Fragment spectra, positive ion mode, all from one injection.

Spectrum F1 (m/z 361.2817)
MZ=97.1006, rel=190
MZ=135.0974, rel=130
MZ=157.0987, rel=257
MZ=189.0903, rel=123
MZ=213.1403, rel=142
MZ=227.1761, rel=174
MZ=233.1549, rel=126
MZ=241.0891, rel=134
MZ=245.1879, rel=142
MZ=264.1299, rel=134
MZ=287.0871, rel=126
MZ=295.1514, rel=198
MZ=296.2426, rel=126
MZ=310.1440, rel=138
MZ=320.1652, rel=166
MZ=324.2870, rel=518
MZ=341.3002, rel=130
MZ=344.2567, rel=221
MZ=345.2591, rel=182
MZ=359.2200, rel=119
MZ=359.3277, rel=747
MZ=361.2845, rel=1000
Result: Fragments with one fitting formula: 97.1006 C7H13+. Formula: undetermined. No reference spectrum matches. It comes off at 320 s.

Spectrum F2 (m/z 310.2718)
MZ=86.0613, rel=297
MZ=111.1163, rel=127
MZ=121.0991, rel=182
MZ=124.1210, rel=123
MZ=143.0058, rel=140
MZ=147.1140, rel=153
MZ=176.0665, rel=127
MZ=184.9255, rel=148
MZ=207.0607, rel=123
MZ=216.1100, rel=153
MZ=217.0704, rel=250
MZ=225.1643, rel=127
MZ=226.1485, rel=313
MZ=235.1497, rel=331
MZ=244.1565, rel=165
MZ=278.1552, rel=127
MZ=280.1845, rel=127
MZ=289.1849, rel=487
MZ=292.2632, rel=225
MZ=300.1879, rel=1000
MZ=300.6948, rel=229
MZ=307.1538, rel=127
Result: The ion is C19H36NO2+. A better scan would help confirm this. Much of the strong signal is not assigned to this ion. It comes off at 408 s.

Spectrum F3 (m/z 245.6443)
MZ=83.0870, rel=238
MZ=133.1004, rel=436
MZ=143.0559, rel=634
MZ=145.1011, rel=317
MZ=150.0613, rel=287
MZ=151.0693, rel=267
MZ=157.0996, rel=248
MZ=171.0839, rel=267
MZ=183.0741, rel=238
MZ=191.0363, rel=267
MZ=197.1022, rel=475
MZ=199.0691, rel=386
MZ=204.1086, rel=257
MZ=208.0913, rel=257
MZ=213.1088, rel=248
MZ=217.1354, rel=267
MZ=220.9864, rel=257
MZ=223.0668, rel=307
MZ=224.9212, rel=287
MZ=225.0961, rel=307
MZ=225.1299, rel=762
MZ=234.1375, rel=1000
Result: Formula: undetermined. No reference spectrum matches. It comes off at 412 s.

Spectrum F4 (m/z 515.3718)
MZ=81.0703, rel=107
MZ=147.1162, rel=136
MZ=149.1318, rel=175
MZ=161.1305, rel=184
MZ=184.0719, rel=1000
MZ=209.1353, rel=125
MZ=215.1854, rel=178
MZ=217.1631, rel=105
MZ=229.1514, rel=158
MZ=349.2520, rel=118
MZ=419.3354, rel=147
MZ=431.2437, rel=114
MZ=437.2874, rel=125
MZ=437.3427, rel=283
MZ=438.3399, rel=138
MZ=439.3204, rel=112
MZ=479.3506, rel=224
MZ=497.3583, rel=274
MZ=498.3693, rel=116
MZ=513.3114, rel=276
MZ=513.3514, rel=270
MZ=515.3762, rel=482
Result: Neutral losses: H2O to 497.3583, 2 H2O to 479.3506. Fragments with one fitting formula: 149.1318 C11H17+, 147.1162 C11H15+, 81.0703 C6H9+. Formula: undetermined. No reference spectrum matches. It comes off at 407 s.

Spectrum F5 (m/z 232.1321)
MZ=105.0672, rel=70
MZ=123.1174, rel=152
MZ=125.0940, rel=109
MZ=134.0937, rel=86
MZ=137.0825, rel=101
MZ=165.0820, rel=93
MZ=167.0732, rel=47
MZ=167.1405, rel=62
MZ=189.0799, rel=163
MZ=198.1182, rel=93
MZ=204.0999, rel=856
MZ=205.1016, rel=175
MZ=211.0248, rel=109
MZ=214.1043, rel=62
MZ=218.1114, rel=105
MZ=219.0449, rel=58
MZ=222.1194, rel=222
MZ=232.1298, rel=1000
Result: Neutral losses: C2H4 to 204.0999. Tentative formulas, best first: C14H18NO2+ (score 0.09, explains 21%). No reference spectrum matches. It comes off at 300 s.

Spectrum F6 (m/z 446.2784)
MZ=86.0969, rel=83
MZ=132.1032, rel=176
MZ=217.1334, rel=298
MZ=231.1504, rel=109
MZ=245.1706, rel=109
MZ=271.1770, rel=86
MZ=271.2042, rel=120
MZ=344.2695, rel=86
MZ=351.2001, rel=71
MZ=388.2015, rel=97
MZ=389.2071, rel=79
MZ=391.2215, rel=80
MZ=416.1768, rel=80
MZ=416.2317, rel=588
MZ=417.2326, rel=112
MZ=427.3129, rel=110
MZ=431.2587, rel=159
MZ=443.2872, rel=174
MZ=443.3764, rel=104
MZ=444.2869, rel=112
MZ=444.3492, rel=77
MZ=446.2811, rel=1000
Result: Ion formula probably C28H36N3O2+. It comes off at 379 s.

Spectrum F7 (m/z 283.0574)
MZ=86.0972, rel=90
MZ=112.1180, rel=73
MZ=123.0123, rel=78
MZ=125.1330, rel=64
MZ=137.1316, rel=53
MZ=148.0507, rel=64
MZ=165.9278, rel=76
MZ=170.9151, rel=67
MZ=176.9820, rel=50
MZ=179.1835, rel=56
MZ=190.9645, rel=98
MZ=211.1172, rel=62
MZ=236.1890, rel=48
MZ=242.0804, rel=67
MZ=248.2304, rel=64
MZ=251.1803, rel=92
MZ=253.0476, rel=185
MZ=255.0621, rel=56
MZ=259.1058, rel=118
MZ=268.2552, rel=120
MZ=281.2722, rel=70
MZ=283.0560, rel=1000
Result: Neutral losses: CO to 255.0621, CH2O to 253.0476. Formula: undetermined. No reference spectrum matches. It comes off at 402 s.

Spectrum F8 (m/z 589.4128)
MZ=121.0957, rel=91
MZ=135.1137, rel=165
MZ=180.0963, rel=91
MZ=189.1624, rel=131, label=C14H21+
MZ=199.1454, rel=104
MZ=201.1627, rel=134, label=C15H21+
MZ=211.1456, rel=89, label=C16H19+
MZ=213.1604, rel=106
MZ=219.1736, rel=151, label=C15H23O+
MZ=245.1888, rel=106, label=C17H25O+
MZ=267.2047, rel=104
MZ=303.1712, rel=136, label=C22H23O+
MZ=409.3536, rel=86
MZ=421.3470, rel=725, label=C23H49O6+
MZ=422.3545, rel=184, label=C30H46O+•
MZ=439.3548, rel=1000, label=C30H47O2+
MZ=440.3120, rel=119, label=C25H44O6+•
MZ=440.3597, rel=403
MZ=457.3682, rel=225
MZ=571.3950, rel=112, label=C35H55O6+ (loss of H2O)
MZ=587.2693, rel=88
MZ=587.3257, rel=97
Result: Ion C35H57O7+, likely [M+H]+ of C35H56O7; structure open. (p = 0.70). It comes off at 364 s.

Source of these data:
Organism: Mus musculus
Acquired on: maXis
Preparation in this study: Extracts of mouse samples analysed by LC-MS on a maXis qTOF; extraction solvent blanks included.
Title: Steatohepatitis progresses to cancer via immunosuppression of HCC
